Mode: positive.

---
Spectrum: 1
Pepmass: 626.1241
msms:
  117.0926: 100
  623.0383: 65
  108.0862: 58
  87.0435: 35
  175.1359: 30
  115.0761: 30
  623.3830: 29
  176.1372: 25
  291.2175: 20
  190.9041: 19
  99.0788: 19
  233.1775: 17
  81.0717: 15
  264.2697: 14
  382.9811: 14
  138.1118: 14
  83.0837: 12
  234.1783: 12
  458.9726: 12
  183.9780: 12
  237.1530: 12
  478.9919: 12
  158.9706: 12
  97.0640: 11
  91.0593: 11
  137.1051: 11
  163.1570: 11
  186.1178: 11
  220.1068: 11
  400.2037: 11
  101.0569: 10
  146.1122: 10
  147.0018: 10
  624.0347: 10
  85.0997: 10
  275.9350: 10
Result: Small ions: 163.1570 C6H19N4O+, 117.0926 C6H13O2+, 87.0435 C4H7O2+. No formula scored well. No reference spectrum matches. RT = 9.9 min

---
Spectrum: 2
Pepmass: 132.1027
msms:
  86.0970: 100  # C5H12N+ (loss of CH2O2)
  132.1066: 25
  121.9671: 22
  97.0128: 15
  116.9745: 11
  98.0066: 10
  92.9028: 10
  101.0065: 8
  87.1016: 7
  102.9564: 6
  109.8595: 6
  85.9600: 6
  110.0189: 6
  103.9464: 6
  109.0191: 6
  88.0061: 6
  106.0170: 6
  100.0154: 5
  115.9666: 5
  95.9436: 5
  124.0014: 4
  123.9636: 3
Result: Likely formula C6H13NO2 ([M+H]+, ion C6H14NO2+). Likely class: Carboxylic acids and derivatives. RT = 9.9 min.
Structure candidates for C6H13NO2 [M+H]+, most likely first: 0.09 Leucine, CC(C)CC(N)C(=O)O; 0.04 Isoleucine, CCC(C)C(N)C(=O)O; 0.87 something else

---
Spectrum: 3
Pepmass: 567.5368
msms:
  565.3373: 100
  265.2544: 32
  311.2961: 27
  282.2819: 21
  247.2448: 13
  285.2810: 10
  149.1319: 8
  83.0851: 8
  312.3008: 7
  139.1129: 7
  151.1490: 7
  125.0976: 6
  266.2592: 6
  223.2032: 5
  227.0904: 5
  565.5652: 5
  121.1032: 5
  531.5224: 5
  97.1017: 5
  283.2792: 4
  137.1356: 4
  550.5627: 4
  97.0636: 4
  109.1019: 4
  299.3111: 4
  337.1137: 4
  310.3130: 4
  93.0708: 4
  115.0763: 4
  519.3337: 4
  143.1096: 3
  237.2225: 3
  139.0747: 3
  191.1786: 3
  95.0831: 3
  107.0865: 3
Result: Composition C36H71O4+; not identified further. Much of the strong signal is not assigned to this ion. RT = 9.9 min

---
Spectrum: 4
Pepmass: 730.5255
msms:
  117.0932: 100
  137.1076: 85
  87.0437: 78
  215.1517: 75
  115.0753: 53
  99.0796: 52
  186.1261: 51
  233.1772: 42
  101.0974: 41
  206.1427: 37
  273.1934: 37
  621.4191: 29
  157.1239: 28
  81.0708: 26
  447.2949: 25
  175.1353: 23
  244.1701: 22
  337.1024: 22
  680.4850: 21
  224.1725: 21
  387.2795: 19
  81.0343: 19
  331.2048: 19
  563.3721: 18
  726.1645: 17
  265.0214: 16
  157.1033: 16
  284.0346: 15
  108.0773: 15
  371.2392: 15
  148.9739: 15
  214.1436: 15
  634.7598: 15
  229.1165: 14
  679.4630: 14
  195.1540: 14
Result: Small ions: 157.1239 C9H17O2+, 137.1076 C8H13N2+, 101.0974 C6H13O+, 87.0437 C4H7O2+, 81.0708 C6H9+. No formula scored well. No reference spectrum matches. RT = 10.0 min

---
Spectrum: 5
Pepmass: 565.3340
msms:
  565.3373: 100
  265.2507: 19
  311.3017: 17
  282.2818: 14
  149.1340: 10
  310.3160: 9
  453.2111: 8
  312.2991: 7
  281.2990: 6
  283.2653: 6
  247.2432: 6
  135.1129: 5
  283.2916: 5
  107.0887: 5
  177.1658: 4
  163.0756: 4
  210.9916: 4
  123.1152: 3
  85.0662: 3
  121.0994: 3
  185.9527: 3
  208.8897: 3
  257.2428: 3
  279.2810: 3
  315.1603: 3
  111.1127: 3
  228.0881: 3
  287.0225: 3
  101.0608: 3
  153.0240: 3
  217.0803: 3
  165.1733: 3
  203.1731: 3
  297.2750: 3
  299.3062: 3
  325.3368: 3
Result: Small ions: 149.1340 C11H17+, 135.1129 C5H15N2O2+, 101.0608 C5H9O2+, 85.0662 C5H9O+. No formula scored well. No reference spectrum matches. RT = 10.0 min

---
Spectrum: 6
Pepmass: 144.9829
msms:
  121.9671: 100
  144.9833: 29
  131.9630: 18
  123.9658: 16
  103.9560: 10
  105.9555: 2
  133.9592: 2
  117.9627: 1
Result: Reads as inorganic or metal-containing ion. RT = 10.0 min

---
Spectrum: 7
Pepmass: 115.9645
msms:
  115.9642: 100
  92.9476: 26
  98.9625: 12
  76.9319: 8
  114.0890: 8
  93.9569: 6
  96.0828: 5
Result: Reads as inorganic or metal-containing ion. RT = 10.0 min

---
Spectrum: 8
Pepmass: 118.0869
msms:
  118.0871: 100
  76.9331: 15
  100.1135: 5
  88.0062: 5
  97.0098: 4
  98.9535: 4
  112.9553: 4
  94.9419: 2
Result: Best ion formula, uncertain: C5H12NO2+. RT = 10.0 min

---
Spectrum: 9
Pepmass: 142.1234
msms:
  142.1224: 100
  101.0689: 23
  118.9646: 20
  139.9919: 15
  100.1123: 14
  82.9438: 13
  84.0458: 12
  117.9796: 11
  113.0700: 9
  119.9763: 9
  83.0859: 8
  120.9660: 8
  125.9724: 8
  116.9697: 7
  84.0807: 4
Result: Likely formula C8H15NO ([M+H]+, ion C8H16NO+). RT = 10.0 min

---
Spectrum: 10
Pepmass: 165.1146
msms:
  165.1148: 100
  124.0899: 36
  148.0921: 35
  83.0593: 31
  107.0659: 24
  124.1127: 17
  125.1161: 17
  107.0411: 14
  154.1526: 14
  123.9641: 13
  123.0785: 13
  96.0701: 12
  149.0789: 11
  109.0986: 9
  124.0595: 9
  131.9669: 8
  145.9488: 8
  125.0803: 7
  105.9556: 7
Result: Best ion formula, uncertain: C8H13N4+. Another ion of the same compound would help confirm this. Much of the strong signal is not assigned to this ion. RT = 10.0 min

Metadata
Species: Homo sapiens
MS platform: maXis
Sample metadata: material: stool; treatment: antibiotic use: Never; extract: 90% ethanol; clinical group: rotavirus vaccine responder; cesarean delivery: No
Data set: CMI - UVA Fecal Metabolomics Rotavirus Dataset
Keywords: CMI, GNPS, Fecal, Metabolomics
